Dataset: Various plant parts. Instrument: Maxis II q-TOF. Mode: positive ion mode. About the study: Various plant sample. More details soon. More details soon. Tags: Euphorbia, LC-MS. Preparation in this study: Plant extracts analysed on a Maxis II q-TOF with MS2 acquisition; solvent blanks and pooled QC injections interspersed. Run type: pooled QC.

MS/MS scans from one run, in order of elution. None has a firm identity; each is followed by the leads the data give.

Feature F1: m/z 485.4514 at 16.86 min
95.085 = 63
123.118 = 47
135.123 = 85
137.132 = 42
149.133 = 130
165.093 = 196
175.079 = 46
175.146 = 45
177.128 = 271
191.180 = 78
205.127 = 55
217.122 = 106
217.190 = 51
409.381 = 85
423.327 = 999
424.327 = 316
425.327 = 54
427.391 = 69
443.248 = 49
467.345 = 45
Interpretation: Best ion formula, uncertain: C32H57N2O+. Another ion of the same compound would help confirm this. Some main peaks are unassigned, so the spectrum may be mixed.

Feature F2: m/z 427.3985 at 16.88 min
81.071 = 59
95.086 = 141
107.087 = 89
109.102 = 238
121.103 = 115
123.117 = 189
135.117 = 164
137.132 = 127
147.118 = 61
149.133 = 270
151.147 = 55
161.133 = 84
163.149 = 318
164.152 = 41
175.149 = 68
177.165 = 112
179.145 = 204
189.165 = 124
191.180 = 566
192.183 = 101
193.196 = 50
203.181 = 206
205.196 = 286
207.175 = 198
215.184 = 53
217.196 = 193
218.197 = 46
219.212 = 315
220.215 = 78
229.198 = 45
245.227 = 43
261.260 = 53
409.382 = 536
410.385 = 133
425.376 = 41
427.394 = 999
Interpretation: Likely formula C30H50O ([M+H]+, ion C30H51O+). This scan alone may not settle the call. (p = 0.82).
Assigned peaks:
m/z 427.394 C30H51O+ precursor
m/z 409.382 C30H49+ (H2O lost)
m/z 261.260 C19H33+ (C11H18O lost)
m/z 245.227 C18H29+ (C12H22O lost)
m/z 219.212 C16H27+
m/z 217.196 C16H25+
m/z 207.175 C14H23O+
m/z 205.196 C15H25+
m/z 203.181 C15H23+
m/z 193.196 C14H25+
m/z 191.180 C14H23+
m/z 189.165 C14H21+
m/z 179.145 C12H19O+
m/z 177.165 C13H21+
m/z 175.149 C13H19+
m/z 163.149 C12H19+
m/z 161.133 C12H17+
m/z 151.147 C11H19+
m/z 149.133 C11H17+
m/z 147.118 C11H15+
m/z 137.132 C10H17+
m/z 135.117 C10H15+
m/z 123.117 C9H15+
m/z 121.103 C9H13+
m/z 109.102 C8H13+
m/z 107.087 C8H11+
m/z 95.086 C7H11+
m/z 81.071 C6H9+

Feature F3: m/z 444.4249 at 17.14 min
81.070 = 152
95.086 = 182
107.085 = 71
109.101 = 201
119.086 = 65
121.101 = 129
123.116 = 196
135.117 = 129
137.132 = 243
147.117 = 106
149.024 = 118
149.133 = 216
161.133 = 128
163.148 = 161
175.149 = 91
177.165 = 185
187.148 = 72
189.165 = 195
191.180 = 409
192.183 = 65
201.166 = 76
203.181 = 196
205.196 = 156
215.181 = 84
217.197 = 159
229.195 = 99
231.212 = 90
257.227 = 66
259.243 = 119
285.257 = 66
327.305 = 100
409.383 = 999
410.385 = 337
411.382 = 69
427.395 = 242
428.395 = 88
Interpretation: Likely formula C30H50O ([M+NH4]+, ion C30H54NO+). This scan alone may not settle the call. (p = 0.87).
Assigned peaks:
m/z 427.395 C30H51O+ (NH3 lost)
m/z 409.383 C30H49+ (H2O + NH3 lost)
m/z 327.305 C24H39+ (C6H15NO lost)
m/z 285.257 C21H33+ (C9H21NO lost)
m/z 259.243 C19H31+ (C11H23NO lost)
m/z 257.227 C19H29+ (C11H25NO lost)
m/z 231.212 C17H27+
m/z 229.195 C17H25+
m/z 217.197 C16H25+
m/z 215.181 C16H23+
m/z 205.196 C15H25+
m/z 203.181 C15H23+
m/z 191.180 C14H23+
m/z 189.165 C14H21+
m/z 187.148 C14H19+
m/z 177.165 C13H21+
m/z 175.149 C13H19+
m/z 163.148 C12H19+
m/z 161.133 C12H17+
m/z 149.133 C11H17+
m/z 147.117 C11H15+
m/z 137.132 C10H17+
m/z 135.117 C10H15+
m/z 123.116 C9H15+
m/z 121.101 C9H13+
m/z 119.086 C9H11+
m/z 109.101 C8H13+
m/z 107.085 C8H11+
m/z 95.086 C7H11+
m/z 81.070 C6H9+

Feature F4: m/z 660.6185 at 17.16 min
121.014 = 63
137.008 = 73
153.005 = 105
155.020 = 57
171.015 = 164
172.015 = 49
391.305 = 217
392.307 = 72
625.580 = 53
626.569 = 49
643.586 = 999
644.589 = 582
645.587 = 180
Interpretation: Mass differences fit NH3 to 643.586. Ranked ion formulas (unconfirmed): C39H82NO6+, score 0.38.

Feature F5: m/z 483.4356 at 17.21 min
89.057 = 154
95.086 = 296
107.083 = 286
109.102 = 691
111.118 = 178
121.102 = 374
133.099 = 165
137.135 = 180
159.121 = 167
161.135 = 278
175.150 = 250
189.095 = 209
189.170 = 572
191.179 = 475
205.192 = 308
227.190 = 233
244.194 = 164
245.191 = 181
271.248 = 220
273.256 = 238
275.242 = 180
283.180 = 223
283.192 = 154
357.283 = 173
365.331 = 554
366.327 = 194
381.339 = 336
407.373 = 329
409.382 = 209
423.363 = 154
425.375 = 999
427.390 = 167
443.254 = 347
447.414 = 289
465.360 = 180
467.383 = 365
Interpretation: Best ion formula, uncertain: C32H55N2O+. This scan alone may not settle the call.

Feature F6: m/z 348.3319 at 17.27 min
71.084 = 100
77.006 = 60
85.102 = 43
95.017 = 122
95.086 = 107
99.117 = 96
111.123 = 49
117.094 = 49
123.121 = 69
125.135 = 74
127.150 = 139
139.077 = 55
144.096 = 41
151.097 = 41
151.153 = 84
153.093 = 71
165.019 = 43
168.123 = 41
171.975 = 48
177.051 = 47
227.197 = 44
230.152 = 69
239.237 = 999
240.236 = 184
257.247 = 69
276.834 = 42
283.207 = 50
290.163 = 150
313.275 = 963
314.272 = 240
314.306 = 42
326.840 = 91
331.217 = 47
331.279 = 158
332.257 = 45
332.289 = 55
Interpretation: Small ions: 99.117 C7H15+, 71.084 C5H11+.

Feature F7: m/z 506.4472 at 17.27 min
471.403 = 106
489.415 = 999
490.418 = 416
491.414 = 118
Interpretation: Ranked ion formulas (unconfirmed): C28H60NO6+, score 0.18.

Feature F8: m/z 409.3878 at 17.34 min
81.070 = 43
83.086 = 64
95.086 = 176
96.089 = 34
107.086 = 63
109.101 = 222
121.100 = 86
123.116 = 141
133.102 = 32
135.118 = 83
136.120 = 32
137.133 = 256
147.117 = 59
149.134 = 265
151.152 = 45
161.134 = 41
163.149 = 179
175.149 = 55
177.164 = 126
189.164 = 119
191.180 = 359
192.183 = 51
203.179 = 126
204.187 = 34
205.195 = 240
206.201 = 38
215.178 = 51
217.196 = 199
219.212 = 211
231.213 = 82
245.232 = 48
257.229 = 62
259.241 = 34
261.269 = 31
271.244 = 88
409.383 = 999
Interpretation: Best ion formula, uncertain: C30H49+. This scan alone may not settle the call. (p = 0.71).
Assigned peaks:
m/z 409.383 C30H49+ precursor
m/z 271.244 C20H31+ (C10H18 lost)
m/z 259.241 C19H31+ (C11H18 lost)
m/z 257.229 C19H29+ (C11H20 lost)
m/z 231.213 C17H27+ (C13H22 lost)
m/z 219.212 C16H27+ (C14H22 lost)
m/z 217.196 C16H25+ (C14H24 lost)
m/z 215.178 C16H23+ (C14H26 lost)
m/z 205.195 C15H25+
m/z 203.179 C15H23+
m/z 191.180 C14H23+
m/z 189.164 C14H21+
m/z 177.164 C13H21+
m/z 175.149 C13H19+
m/z 163.149 C12H19+
m/z 149.134 C11H17+
m/z 147.117 C11H15+
m/z 137.133 C10H17+
m/z 135.118 C10H15+
m/z 133.102 C10H13+
m/z 123.116 C9H15+
m/z 121.100 C9H13+
m/z 109.101 C8H13+
m/z 107.086 C8H11+
m/z 95.086 C7H11+
m/z 83.086 C6H11+
m/z 81.070 C6H9+

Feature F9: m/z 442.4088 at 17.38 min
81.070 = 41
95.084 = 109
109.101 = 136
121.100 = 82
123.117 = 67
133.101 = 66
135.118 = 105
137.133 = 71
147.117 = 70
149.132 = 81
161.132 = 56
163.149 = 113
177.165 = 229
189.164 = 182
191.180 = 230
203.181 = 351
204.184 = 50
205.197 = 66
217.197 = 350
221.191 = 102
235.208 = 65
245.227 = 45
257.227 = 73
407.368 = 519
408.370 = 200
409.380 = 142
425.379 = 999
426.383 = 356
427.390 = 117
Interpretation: Best ion formula, uncertain: C31H53O+. The selected precursor is its M+1 isotope peak. (p = 0.68)

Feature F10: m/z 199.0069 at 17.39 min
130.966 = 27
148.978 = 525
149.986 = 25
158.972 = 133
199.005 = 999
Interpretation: Likely inorganic or metal-containing ion. (p = 0.80)

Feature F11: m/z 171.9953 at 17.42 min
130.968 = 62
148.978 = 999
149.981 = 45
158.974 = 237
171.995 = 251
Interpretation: Likely inorganic or metal-containing ion. (p = 0.80)

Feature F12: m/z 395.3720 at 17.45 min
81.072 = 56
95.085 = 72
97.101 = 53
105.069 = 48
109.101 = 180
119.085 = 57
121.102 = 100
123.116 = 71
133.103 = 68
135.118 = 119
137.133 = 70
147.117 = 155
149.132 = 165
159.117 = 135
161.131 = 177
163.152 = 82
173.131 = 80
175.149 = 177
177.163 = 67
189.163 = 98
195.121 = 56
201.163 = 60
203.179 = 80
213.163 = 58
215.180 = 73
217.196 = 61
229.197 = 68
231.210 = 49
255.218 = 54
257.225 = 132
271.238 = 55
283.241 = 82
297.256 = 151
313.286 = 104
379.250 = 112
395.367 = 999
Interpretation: Best ion formula, uncertain: C29H47+. (p = 0.80).
Assigned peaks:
m/z 395.367 C29H47+ precursor
m/z 313.286 C23H37+ (C6H10 lost)
m/z 297.256 C22H33+ (C7H14 lost)
m/z 283.241 C21H31+ (C8H16 lost)
m/z 257.225 C19H29+ (C10H18 lost)
m/z 231.210 C17H27+ (C12H20 lost)
m/z 229.197 C17H25+ (C12H22 lost)
m/z 217.196 C16H25+ (C13H22 lost)
m/z 215.180 C16H23+ (C13H24 lost)
m/z 213.163 C16H21+ (C13H26 lost)
m/z 203.179 C15H23+ (C14H24 lost)
m/z 201.163 C15H21+ (C14H26 lost)
m/z 189.163 C14H21+
m/z 177.163 C13H21+
m/z 175.149 C13H19+
m/z 173.131 C13H17+
m/z 161.131 C12H17+
m/z 159.117 C12H15+
m/z 149.132 C11H17+
m/z 147.117 C11H15+
m/z 137.133 C10H17+
m/z 135.118 C10H15+
m/z 133.103 C10H13+
m/z 123.116 C9H15+
m/z 121.102 C9H13+
m/z 119.085 C9H11+
m/z 109.101 C8H13+
m/z 105.069 C8H9+
m/z 97.101 C7H13+
m/z 95.085 C7H11+

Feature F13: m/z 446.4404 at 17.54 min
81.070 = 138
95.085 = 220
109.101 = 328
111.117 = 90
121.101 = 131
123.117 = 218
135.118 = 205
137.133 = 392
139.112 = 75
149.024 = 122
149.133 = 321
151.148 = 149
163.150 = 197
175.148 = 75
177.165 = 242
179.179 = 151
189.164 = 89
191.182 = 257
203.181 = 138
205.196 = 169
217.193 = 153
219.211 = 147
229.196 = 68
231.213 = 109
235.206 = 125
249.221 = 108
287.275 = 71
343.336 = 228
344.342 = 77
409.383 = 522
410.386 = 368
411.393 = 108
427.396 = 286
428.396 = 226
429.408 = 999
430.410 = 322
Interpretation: Best ion formula, uncertain: C30H56NO+. This scan alone may not settle the call. (p = 0.75).
Assigned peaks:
m/z 429.408 C30H53O+ (NH3 lost)
m/z 411.393 C30H51+ (H2O + NH3 lost)
m/z 343.336 C25H43+ (C5H13NO lost)
m/z 287.275 C21H35+ (C9H21NO lost)
m/z 249.221 C17H29O+ (C13H27N lost)
m/z 235.206 C16H27O+
m/z 231.213 C17H27+
m/z 229.196 C17H25+
m/z 219.211 C16H27+
m/z 217.193 C16H25+
m/z 205.196 C15H25+
m/z 203.181 C15H23+
m/z 189.164 C14H21+
m/z 179.179 C13H23+
m/z 177.165 C13H21+
m/z 175.148 C13H19+
m/z 163.150 C12H19+
m/z 151.148 C11H19+
m/z 149.133 C11H17+
m/z 139.112 C9H15O+
m/z 137.133 C10H17+
m/z 135.118 C10H15+
m/z 123.117 C9H15+
m/z 121.101 C9H13+
m/z 111.117 C8H15+
m/z 109.101 C8H13+
m/z 95.085 C7H11+
m/z 81.070 C6H9+

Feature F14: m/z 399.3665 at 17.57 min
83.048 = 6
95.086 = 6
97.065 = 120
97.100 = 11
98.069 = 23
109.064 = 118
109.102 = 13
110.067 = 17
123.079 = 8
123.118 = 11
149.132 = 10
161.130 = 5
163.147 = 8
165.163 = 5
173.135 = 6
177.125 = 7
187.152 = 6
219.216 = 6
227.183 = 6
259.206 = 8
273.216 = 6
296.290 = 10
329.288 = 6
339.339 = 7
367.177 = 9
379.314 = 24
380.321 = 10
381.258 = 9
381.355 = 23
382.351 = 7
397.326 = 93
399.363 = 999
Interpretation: Likely formula C28H46O ([M+H]+, ion C28H47O+). This scan alone may not settle the call. (p = 0.87).
Candidates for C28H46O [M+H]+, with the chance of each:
campest-4-en-3-one, CC(C)C(C)CCC(C)C1CCC2C3CCC4=CC(=O)CCC4(C)C3CCC12C, p=39%
CCC(C)CCCC(C)C1CCC2C3CCC4=CC(=O)CCC4(C)C3CCC12C, p=8%
CCC(CCCC1CCC2C3CCC4=CC(=O)CCC4(C)C3CCC12C)C(C)C, p=4%
CC(C)CCCC(C)C1CCC2C3C(C)CC4=CC(=O)CCC4(C)C3CCC12C, p=3%
CC(C)CCCC(C)C1CCC2C3CC(C)C4=CC(=O)CCC4(C)C3CCC12C, p=3%
other, p=43%
Assigned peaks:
m/z 399.363 C28H47O+ precursor
m/z 381.355 C28H45+ (H2O lost)
m/z 259.206 C18H27O+ (C10H20 lost)
m/z 165.163 C12H21+
m/z 163.147 C12H19+
m/z 149.132 C11H17+
m/z 123.118 C9H15+
m/z 123.079 C8H11O+
m/z 109.102 C8H13+
m/z 109.064 C7H9O+
m/z 97.100 C7H13+
m/z 97.065 C6H9O+
m/z 95.086 C7H11+
m/z 83.048 C5H7O+

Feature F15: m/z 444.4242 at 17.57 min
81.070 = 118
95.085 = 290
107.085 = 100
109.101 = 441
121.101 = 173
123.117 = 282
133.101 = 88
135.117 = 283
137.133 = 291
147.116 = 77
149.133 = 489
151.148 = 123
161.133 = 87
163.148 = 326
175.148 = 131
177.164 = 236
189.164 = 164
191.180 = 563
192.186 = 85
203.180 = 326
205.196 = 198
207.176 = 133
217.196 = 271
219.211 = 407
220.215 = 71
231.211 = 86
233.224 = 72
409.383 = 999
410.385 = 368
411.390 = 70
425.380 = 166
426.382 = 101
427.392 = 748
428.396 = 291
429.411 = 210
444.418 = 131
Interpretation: Likely formula C30H50O ([M+NH4]+, ion C30H54NO+). This scan alone may not settle the call. (p = 0.83).
Assigned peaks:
m/z 444.418 C30H54NO+ precursor
m/z 427.392 C30H51O+ (NH3 lost)
m/z 409.383 C30H49+ (H2O + NH3 lost)
m/z 233.224 C17H29+
m/z 231.211 C17H27+
m/z 219.211 C16H27+
m/z 217.196 C16H25+
m/z 207.176 C14H23O+
m/z 205.196 C15H25+
m/z 203.180 C15H23+
m/z 191.180 C14H23+
m/z 189.164 C14H21+
m/z 177.164 C13H21+
m/z 175.148 C13H19+
m/z 163.148 C12H19+
m/z 161.133 C12H17+
m/z 151.148 C11H19+
m/z 149.133 C11H17+
m/z 147.116 C11H15+
m/z 137.133 C10H17+
m/z 135.117 C10H15+
m/z 133.101 C10H13+
m/z 123.117 C9H15+
m/z 121.101 C9H13+
m/z 109.101 C8H13+
m/z 107.085 C8H11+
m/z 95.085 C7H11+
m/z 81.070 C6H9+

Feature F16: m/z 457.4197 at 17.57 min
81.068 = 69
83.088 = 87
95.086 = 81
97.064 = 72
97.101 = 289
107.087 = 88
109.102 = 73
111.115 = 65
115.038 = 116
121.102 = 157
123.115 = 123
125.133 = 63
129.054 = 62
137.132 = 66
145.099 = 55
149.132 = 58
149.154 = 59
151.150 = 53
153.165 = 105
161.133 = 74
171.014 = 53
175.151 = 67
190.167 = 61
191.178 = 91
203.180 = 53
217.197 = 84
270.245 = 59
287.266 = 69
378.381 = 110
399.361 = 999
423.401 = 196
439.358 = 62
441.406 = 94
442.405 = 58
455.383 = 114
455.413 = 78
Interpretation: Small ions: 153.165 C11H21+, 125.133 C9H17+, 121.102 C9H13+, 111.115 C8H15+, 109.102 C8H13+, 107.087 C8H11+, 97.101 C7H13+, 95.086 C7H11+.
